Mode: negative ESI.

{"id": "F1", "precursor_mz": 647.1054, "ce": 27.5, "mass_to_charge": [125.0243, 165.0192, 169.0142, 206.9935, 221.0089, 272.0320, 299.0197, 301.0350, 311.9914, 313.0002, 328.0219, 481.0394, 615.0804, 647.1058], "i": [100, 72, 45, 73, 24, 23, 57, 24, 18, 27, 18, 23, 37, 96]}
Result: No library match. No formula scored well. Mass differences fit CH4O to 615.0804. Small ions: 165.0192 C8H5O4-, 125.0243 C6H5O3-.

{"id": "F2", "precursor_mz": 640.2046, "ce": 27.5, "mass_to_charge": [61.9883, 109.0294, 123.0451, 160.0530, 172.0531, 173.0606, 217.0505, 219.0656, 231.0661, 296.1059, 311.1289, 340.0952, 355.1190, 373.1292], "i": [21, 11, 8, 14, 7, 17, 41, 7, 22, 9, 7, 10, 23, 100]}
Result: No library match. No formula scored well. Small ions: 123.0451 C7H7O2-, 109.0294 C6H5O2-.

{"id": "F3", "precursor_mz": 647.2718, "ce": 27.5, "mass_to_charge": [59.0139, 121.0295, 545.2360, 587.2424], "i": [100, 54, 8, 6], "ann": ["C2H3O2-", "C7H5O2-", "", ""]}
Result: Tentative composition C33H43O13-. Likely class: Prenol lipids. (p = 0.83).

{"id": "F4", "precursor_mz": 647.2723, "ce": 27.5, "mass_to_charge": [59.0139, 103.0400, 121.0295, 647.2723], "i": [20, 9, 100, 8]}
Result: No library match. Tentative formulas, best first: C34H39N4O9- 0.16. Small ions: 103.0400 C4H7O3-, 59.0139 C2H3O2-.

{"id": "F5", "precursor_mz": 647.2719, "ce": 27.5, "mass_to_charge": [59.0139, 121.0295], "i": [57, 100], "ann": ["C2H3O2-", "C7H5O2-"]}
Result: Tentative composition C33H43O13-. (p = 0.73).
Structure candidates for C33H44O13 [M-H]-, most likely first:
- Tasumatrol E, CC(=O)OCC1(O)C(OC(C)=O)CC(OC(C)=O)C2(C)C(OC(=O)c3ccccc3)C(O)C3=C(C)C(O)CC3(C(C)(C)O)C(O)C12 (0.13)
- something else (0.87)

{"id": "F6", "precursor_mz": 641.2390, "ce": 27.5, "mass_to_charge": [59.0139, 101.0244, 113.0245, 121.0295, 137.0248, 173.0966, 269.1177, 287.1290, 329.1388, 347.1517, 423.2025, 483.2246, 519.1982, 539.2862], "i": [100, 7, 14, 85, 21, 22, 17, 21, 7, 13, 44, 44, 25, 6], "ann": ["C2H3O2-", "C4H5O3-", "C5H5O3-", "C7H5O2-", "C7H5O3-", "C12H13O-", "C17H17O3-", "C17H19O4-", "C19H21O5-", "", "", "", "", ""]}
Result: Tentative composition C37H37O10-. (p = 0.58).

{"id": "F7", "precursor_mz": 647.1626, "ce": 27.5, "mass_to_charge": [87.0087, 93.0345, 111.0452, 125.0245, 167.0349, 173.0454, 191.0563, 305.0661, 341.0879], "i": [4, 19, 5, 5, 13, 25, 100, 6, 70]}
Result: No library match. Tentative formulas, best first: C30H31O16- 0.87. Top candidate: [M-H]- of C30H32O16. Assuming C30H31O16-: fragment formulas: 341.0879 C15H17O9-, 305.0661 C15H13O7-, 191.0563 C7H11O6-, 173.0454 C7H9O5-, 167.0349 C8H7O4-, 125.0245 C6H5O3-, 111.0452 C6H7O2-, 93.0345 C6H5O-, 87.0087 C3H3O3-.

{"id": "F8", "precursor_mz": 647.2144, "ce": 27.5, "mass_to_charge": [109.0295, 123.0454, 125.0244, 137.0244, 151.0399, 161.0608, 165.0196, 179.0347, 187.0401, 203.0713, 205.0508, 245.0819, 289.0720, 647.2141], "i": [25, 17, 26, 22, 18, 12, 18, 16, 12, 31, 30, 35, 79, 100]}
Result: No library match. Tentative formulas, best first: C35H35O12- 0.65; C36H31N4O8- 0.10; C36H39O7S2- 0.09. Top candidate: [M-H]- of C35H36O12. Assuming C35H35O12-: assigned ions: 289.0720 C15H13O6-, 245.0819 C14H13O4-, 205.0508 C11H9O4-, 203.0713 C12H11O3-, 187.0401 C11H7O3-, 179.0347 C9H7O4-, 165.0196 C8H5O4-, 161.0608 C10H9O2-, 151.0399 C8H7O3-, 137.0244 C7H5O3-, 125.0244 C6H5O3-, 123.0454 C7H7O2-, 109.0295 C6H5O2-.

{"id": "F9", "precursor_mz": 641.2098, "ce": 27.5, "mass_to_charge": [119.0501, 123.0452, 145.0295, 153.0558, 163.0404, 179.0558, 315.1085, 323.1356, 325.0930], "i": [8, 20, 98, 100, 9, 7, 48, 3, 70], "ann": ["C8H7O-", "C7H7O2-", "C9H5O2-", "C8H9O3-", "C9H7O3-", "C6H11O6-", "C14H19O8-", "", "C15H17O8-"]}
Result: Tentative composition C29H37O16-. (p = 0.61).

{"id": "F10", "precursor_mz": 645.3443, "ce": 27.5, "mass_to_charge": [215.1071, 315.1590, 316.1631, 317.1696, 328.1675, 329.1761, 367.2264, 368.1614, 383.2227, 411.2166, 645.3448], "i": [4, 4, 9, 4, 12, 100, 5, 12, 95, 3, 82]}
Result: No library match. No formula scored well.

{"id": "F11", "precursor_mz": 647.2714, "ce": 27.5, "mass_to_charge": [59.0139, 121.0296], "i": [58, 100], "ann": ["C2H3O2-", "C7H5O2-"]}
Result: C33H43O13-; most likely C33H44O13 as [M-H]-. No structure assigned. (p = 0.80).
Structure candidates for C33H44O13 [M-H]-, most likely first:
- Tasumatrol E, CC(=O)OCC1(O)C(OC(C)=O)CC(OC(C)=O)C2(C)C(OC(=O)c3ccccc3)C(O)C3=C(C)C(O)CC3(C(C)(C)O)C(O)C12 (0.16)
- something else (0.84)

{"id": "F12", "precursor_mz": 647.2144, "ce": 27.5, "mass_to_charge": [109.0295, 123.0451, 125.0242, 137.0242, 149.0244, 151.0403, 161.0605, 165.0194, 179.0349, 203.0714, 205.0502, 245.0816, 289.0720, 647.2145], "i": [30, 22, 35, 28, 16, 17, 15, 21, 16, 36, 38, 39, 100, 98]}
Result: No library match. Tentative formulas, best first: C35H35O12- 0.45. Small ions: 137.0242 C7H5O3-, 125.0242 C6H5O3-, 123.0451 C7H7O2-, 109.0295 C6H5O2-.

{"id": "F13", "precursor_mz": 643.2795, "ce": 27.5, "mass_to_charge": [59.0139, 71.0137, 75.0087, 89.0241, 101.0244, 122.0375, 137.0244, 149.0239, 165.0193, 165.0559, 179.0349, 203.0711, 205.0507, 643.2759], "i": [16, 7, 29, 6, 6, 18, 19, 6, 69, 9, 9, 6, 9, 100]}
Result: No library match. No formula scored well. Small ions: 101.0244 C4H5O3-, 89.0241 C3H5O3-, 75.0087 C2H3O3-, 71.0137 C3H3O2-, 59.0139 C2H3O2-.

{"id": "F14", "precursor_mz": 645.2563, "ce": 27.5, "mass_to_charge": [59.0139, 121.0295, 229.1235, 343.1561, 543.2227], "i": [98, 100, 4, 8, 11], "ann": ["C2H3O2-", "C7H5O2-", "C15H17O2-", "C20H23O5-", "C29H35O10- loss of C4H6O3"]}
Result: Composition C33H41O13-; not identified further. Likely class: Prenol lipids. (p = 1.00).
Structure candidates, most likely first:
- Baccatin III, CC(=O)OC1C(=O)C2(C)C(O)CC3OCC3(OC(C)=O)C2C(OC(=O)c2ccccc2)C2(O)CC(O)C(C)=C1C2(C)C as [M+CH3COO]- (0.30)
- CC(=O)OC1C2=C(C)C(OC(C)=O)C(O)C(O)(C(OC(=O)c3ccccc3)C3C4(OC(C)=O)COC4CC(O)C3(C)C1O)C2(C)C as [M-H]- (0.04)
- something else (0.66)

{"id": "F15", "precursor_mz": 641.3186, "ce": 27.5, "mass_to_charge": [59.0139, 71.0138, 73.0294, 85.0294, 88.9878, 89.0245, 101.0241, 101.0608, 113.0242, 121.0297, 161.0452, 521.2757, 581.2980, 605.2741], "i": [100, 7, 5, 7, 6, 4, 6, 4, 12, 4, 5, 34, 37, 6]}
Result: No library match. Tentative formulas, best first: C32H49O13- 0.90. Assuming C32H49O13-: fragments: 581.2980 C30H45O11-, 521.2757 C28H41O9-, 161.0452 C6H9O5-, 113.0242 C5H5O3-, 101.0608 C5H9O2-, 101.0241 C4H5O3-, 88.9878 C2HO4-, 85.0294 C4H5O2-, 73.0294 C3H5O2-, 71.0138 C3H3O2-, 59.0139 C2H3O2-. Mass differences fit C2H4O2 to 581.2980.

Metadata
Source given for the study: Taxus wallichiana var. chinensis
Mass spectrometer: Q Exactive
Project: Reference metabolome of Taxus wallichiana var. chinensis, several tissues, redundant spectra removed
